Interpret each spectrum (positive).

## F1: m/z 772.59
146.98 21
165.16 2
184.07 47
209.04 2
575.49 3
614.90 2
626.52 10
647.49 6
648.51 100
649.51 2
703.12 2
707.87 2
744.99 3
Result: Best ion formula, uncertain: C43H83NO8P+. Retention 1408 s.

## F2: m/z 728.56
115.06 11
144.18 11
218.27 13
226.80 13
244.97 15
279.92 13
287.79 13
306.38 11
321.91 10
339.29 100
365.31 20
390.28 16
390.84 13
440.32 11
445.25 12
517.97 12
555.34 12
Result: Best ion formula, uncertain: C41H79NO7P+. Retention 1576 s.

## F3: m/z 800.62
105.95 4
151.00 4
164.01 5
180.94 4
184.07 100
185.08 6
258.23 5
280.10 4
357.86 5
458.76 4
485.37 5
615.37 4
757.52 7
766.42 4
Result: Likely formula C45H86NO8P ([M+H]+, ion C45H87NO8P+). Class: Glycerophospholipids. Retention 1603 s.

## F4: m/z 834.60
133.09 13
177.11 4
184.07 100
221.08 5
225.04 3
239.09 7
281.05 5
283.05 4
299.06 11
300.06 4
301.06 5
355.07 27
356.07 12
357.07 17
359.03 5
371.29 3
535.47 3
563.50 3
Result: Likely formula C48H84NO8P ([M+H]+, ion C48H85NO8P+). Class: Glycerophospholipids. Retention 2500 s.

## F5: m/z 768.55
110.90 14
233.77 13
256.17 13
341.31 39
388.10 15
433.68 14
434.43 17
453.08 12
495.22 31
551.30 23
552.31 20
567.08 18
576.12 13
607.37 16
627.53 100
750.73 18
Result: The ion is C43H79NO8P+. Retention 2502 s.

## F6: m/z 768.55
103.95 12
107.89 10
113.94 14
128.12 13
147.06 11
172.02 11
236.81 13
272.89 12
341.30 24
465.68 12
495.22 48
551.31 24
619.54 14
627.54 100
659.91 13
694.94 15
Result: The ion is C43H79NO8P+. Retention 2795 s.

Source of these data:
Species: Mus musculus
Mass spectrometer: LTQ Orbitrap Velos
Method: positive mode HCD, inclusion list short gradient
Material: liver
Study: MetaboLights MTBLS462 - GNPS Lipid Data Analyzer: Novel lipid species and identification of regio-isomeric lipid species (HCD characterization and regioisomer detection)
